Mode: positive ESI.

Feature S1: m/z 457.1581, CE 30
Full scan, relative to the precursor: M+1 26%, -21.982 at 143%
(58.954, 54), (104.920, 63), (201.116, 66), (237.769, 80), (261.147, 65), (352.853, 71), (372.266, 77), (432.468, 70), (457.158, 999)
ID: Composition C21H26N2NaO8+; not identified further. This ion alone may not settle the call. Observed at 457 s.

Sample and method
Study organism: Reticulitermes speratus
Instrument: Q Exactive
Sample metadata: isolate: PKMC_MT552; tissue: Primary king midgut content; sex: male; organism: Reticulitermes speratus
Repository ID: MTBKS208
